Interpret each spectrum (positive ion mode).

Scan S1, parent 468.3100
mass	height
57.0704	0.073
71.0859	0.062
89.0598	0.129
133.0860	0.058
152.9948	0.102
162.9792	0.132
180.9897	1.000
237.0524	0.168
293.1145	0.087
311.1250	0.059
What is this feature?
Ion C22H47NO7P+, likely [M+NH4]+ of C22H43O7P; structure open. Retention 284 s.
Peak formulas, by exact mass: m/z 311.1250 C12H24O7P+ | m/z 237.0524 C8H14O6P+ | m/z 180.9897 C4H6O6P+ | m/z 162.9792 C4H4O5P+ | m/z 152.9948 C3H6O5P+ | m/z 133.0860 C6H13O3+ | m/z 89.0598 C4H9O2+ | m/z 71.0859 C5H11+ | m/z 57.0704 C4H9+

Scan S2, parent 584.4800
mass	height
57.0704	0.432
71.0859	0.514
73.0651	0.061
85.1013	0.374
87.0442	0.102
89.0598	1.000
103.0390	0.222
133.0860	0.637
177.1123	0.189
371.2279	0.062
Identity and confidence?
Fragments with one fitting formula: 103.0390 C4H7O3+, 89.0598 C4H9O2+, 87.0442 C4H7O2+, 85.1013 C6H13+, 73.0651 C4H9O+, 71.0859 C5H11+, 57.0704 C4H9+. Retention 285 s.

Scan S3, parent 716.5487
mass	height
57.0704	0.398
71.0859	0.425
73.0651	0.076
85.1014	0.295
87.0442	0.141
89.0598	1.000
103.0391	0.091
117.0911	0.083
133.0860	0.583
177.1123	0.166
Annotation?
[M+NH4]+ of C36H74O12; a weak lead is CCCCCCCCCCCCCCOCCOCCOCCOCCOCCOCCOCCOCCOCCOCCOCCO or something close to it. Class: Organooxygen compounds. Retention 285 s.
Peak formulas, by exact mass: m/z 177.1123 C8H17O4+ | m/z 133.0860 C6H13O3+ | m/z 117.0911 C6H13O2+ | m/z 103.0391 C4H7O3+ | m/z 89.0598 C4H9O2+ | m/z 87.0442 C4H7O2+ | m/z 85.1014 C6H13+ | m/z 73.0651 C4H9O+ | m/z 71.0859 C5H11+ | m/z 57.0704 C4H9+
Possible structures for C36H74O12 [M+NH4]+ (probability): CCCCCCCCCCCCCCOCCOCCOCCOCCOCCOCCOCCOCCOCCOCCOCCO, p=0.56 | not listed, p=0.44

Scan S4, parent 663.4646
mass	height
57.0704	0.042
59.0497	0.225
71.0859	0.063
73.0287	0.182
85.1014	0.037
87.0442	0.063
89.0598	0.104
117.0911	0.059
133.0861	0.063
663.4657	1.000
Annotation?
Best ion formula, uncertain: C33H68NaO11+. Another ion of the same compound would help confirm this. Retention 286 s.
Peak formulas, by exact mass: m/z 663.4657 C33H68NaO11+ (precursor) | m/z 133.0861 C6H13O3+ | m/z 117.0911 C6H13O2+ | m/z 89.0598 C4H9O2+ | m/z 87.0442 C4H7O2+ | m/z 85.1014 C6H13+ | m/z 73.0287 C3H5O2+ | m/z 71.0859 C5H11+ | m/z 59.0497 C3H7O+ | m/z 57.0704 C4H9+

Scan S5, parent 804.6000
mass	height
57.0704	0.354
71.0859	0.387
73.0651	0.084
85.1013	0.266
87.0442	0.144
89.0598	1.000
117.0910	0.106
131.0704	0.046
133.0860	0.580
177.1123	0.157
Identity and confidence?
[M+NH4]+ of C40H82O14; a weak lead is CCCCCCCCCCCCCCOCCOCCOCCOCCOCCOCCOCCOCCOCCOCCOCCOCCOCCO or something close to it. Class: Organooxygen compounds. Retention 286 s.
Peak formulas, by exact mass: m/z 177.1123 C8H17O4+ | m/z 133.0860 C6H13O3+ | m/z 131.0704 C6H11O3+ | m/z 117.0910 C6H13O2+ | m/z 89.0598 C4H9O2+ | m/z 87.0442 C4H7O2+ | m/z 85.1013 C6H13+ | m/z 73.0651 C4H9O+ | m/z 71.0859 C5H11+ | m/z 57.0704 C4H9+
Possible structures for C40H82O14 [M+NH4]+ (probability): CCCCCCCCCCCCCCOCCOCCOCCOCCOCCOCCOCCOCCOCCOCCOCCOCCOCCO, p=0.52 | not listed, p=0.48

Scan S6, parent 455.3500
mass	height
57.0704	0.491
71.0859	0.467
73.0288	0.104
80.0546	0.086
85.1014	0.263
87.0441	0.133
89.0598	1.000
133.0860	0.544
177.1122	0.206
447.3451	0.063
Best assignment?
Best ion formula, uncertain: C30H47O3+. A better scan would help confirm this. Retention 286 s.
Peak formulas, by exact mass: m/z 87.0441 C4H7O2+ | m/z 85.1014 C6H13+ | m/z 73.0288 C3H5O2+ | m/z 71.0859 C5H11+ | m/z 57.0704 C4H9+

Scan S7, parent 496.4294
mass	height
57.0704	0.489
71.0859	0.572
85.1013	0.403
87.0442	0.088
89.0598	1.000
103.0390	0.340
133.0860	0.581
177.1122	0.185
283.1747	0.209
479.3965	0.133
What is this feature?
Fragments with one fitting formula: 103.0390 C4H7O3+, 89.0598 C4H9O2+, 87.0442 C4H7O2+, 85.1013 C6H13+, 71.0859 C5H11+, 57.0704 C4H9+. Retention 287 s.

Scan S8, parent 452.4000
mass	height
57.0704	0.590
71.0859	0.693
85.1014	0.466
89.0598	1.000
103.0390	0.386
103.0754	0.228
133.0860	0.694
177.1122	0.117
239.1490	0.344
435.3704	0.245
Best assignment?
Fragments with one fitting formula: 103.0390 C4H7O3+, 89.0598 C4H9O2+, 85.1014 C6H13+, 71.0859 C5H11+, 57.0704 C4H9+. Retention 288 s.

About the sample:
Organism or sample type: Homo sapiens
Acquired on: Q Exactive
Method: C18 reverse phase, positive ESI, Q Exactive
Extract: ethanol-water (9:1)
Time: day 5
Material: feces
